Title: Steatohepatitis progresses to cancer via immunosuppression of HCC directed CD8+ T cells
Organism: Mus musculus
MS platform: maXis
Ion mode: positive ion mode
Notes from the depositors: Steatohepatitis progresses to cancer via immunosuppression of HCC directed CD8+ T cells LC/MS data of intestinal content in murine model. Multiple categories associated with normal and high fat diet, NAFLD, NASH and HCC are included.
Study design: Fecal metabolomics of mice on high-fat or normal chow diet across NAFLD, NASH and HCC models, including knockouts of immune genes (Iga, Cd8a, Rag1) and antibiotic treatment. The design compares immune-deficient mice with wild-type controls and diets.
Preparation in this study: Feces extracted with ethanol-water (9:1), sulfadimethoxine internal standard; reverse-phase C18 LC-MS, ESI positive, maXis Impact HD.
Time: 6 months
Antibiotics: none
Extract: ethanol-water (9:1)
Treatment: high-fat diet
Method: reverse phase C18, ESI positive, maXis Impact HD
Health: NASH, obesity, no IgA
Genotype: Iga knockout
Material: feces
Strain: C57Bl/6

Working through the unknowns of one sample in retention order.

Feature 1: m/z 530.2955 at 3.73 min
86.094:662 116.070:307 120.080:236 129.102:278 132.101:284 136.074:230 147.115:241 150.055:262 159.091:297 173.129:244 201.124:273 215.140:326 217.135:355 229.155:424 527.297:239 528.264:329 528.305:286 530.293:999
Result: Small ions: 159.091 C10H11N2+, 132.101 C6H14NO2+, 116.070 C5H10NO2+.

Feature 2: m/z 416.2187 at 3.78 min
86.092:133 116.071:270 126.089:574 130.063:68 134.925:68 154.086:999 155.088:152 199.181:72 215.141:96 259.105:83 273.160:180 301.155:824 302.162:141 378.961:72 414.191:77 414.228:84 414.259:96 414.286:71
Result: Ion formula probably C22H30N3O5+. This scan alone may not settle the call.

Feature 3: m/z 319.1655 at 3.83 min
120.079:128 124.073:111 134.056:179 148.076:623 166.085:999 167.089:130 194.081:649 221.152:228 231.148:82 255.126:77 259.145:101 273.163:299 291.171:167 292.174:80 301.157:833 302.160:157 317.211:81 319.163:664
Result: Ion formula C17H23N2O4+; adduct and structure open. This scan alone may not settle the call.

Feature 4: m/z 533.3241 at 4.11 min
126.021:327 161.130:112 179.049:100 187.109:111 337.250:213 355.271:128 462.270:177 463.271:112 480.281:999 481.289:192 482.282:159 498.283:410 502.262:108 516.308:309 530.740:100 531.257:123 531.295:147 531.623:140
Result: Losses from the precursor: H2O + NH3 to 498.283. Ion formula C26H49N2O7S+; adduct and structure open. This scan alone may not settle the call.

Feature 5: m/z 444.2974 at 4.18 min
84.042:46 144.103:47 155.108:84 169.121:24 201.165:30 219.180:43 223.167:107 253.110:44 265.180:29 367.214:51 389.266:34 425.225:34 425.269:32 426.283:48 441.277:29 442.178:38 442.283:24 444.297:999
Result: Losses from the precursor: H2O to 426.283. Small ions: 169.121 C10H17O2+.

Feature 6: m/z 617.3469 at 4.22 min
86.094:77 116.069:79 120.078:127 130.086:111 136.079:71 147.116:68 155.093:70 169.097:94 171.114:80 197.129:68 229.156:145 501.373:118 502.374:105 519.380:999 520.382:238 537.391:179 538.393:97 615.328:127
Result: Ion formula probably C30H53N2O9S+. This scan alone may not settle the call.

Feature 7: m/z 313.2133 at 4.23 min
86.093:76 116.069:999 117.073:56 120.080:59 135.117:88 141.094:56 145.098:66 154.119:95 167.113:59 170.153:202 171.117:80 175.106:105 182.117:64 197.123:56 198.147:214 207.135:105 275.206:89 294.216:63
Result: Ion formula probably C16H29N2O4+. This scan alone may not settle the call. Much of the strong signal is not assigned to this ion.

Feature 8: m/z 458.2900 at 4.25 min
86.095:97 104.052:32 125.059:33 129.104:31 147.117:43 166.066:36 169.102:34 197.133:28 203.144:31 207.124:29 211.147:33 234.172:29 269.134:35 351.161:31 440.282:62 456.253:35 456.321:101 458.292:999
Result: Small ions: 125.059 C7H9O2+.

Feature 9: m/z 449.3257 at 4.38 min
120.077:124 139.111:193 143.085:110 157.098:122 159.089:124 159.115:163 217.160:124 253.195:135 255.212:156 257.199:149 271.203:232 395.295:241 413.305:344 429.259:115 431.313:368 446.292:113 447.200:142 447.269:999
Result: Losses from the precursor: H2O to 431.313. Ion formula C27H45O5+; adduct and structure open. This scan alone may not settle the call.

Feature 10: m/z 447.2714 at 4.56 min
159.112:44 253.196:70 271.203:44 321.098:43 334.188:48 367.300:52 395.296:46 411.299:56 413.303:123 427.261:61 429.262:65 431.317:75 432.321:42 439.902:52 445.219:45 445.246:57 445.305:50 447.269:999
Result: Ion formula probably C24H40NaO6+. This scan alone may not settle the call.

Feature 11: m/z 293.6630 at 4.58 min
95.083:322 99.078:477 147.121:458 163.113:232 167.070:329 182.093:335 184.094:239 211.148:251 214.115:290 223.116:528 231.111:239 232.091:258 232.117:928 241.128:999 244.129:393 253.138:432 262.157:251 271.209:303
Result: Unknown.

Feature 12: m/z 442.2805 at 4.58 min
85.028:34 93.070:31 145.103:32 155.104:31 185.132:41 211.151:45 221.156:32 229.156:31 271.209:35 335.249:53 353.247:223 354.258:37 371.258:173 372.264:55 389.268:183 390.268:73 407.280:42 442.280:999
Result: Ion formula probably C23H40NO7+. The call may need more than this one scan.

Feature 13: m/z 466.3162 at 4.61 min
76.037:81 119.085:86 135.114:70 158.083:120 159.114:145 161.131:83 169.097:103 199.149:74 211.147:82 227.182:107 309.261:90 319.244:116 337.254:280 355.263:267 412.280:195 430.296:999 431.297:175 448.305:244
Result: Ion formula C26H44NO6+; adduct and structure open. This scan alone may not settle the call.

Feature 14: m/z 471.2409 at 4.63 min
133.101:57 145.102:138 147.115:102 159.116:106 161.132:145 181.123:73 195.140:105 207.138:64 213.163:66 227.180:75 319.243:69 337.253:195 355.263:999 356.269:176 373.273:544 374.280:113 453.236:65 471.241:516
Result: Main product ions: 319.243 C21H35S+, 213.163 C16H21+, 207.138 C13H19O2+, 161.132 C12H17+, 159.116 C12H15+, 147.115 C11H15+. Ion formula probably C24H39O7S+.

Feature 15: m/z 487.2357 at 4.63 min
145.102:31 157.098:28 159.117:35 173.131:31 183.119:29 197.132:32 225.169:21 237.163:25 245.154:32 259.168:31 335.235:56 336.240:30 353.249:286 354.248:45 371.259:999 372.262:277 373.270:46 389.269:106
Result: Fragments: 371.259 C21H39O3S+, 353.249 C21H37O2S+. Ion C24H39O8S+, likely [M+H]+ of C24H38O8S; structure open. Class: Steroids and steroid derivatives.
Structure candidates for C24H38O8S [M+H]+, most likely first: CC(CCC(=O)O)C1CCC2C3C(OS(=O)(=O)O)CC4CC(=O)CCC4(C)C3CC(O)C12C, p=32%; CC(CCC(=O)O)C1CCC2C3C(O)CC4CC(=O)CCC4(C)C3CC(OS(=O)(=O)O)C12C (in silico), p=4%; CC(CCC(=O)O)C1CCC2C3C(O)C=C4CC(OS(=O)(=O)O)CCC4(C)C3CC(O)C12C (in silico), p=3%; other, p=61%

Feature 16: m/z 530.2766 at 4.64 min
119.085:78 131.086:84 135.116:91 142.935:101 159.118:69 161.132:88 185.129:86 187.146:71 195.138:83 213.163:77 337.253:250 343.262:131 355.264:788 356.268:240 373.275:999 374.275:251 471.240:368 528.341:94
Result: Small ions: 119.085 C9H11+.

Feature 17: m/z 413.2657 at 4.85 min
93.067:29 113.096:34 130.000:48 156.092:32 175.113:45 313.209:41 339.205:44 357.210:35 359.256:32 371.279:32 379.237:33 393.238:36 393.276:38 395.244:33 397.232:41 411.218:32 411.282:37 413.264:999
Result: Ion formula probably C24H38NaO4+. This scan alone may not settle the call.

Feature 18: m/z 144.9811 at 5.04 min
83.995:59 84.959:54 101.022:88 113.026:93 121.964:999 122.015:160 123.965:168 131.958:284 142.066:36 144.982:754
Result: Likely inorganic or metal-containing ion.

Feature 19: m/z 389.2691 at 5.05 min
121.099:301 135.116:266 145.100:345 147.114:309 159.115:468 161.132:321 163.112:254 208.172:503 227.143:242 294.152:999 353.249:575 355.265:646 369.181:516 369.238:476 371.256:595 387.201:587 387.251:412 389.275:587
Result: Losses from the precursor: H2O to 371.256. Small ions: 161.132 C12H17+, 145.100 C11H13+, 135.116 C10H15+.

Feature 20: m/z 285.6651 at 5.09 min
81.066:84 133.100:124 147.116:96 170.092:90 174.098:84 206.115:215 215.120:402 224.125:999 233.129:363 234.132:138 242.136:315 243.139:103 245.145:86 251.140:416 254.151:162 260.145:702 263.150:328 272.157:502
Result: No confident match or formula.

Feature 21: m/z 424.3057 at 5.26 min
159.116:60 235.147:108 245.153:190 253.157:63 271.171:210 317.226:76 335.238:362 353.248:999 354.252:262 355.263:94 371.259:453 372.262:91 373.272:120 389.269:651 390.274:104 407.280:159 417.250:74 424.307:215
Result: Ion formula C24H42NO5+; adduct and structure open. This scan alone may not settle the call.

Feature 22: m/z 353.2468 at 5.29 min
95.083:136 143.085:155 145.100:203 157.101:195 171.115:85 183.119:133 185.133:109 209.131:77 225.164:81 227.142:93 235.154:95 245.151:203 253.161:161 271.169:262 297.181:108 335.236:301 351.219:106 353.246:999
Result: Ion formula probably C24H33O2+. This scan alone may not settle the call.

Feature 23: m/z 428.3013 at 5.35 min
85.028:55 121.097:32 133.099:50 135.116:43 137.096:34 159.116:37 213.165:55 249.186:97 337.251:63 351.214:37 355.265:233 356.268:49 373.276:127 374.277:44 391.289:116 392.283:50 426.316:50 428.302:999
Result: Small ions: 159.116 C12H15+, 135.116 C10H15+, 85.028 C4H5O2+.

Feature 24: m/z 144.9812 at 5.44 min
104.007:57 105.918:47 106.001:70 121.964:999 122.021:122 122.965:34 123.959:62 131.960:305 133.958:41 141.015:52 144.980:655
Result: Likely inorganic or metal-containing ion.

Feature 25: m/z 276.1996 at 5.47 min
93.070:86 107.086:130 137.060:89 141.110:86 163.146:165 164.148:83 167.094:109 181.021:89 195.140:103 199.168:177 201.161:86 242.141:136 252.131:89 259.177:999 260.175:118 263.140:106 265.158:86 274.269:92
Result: Ion formula probably C14H30NO2S+. This scan alone may not settle the call. Much of the strong signal is not assigned to this ion.
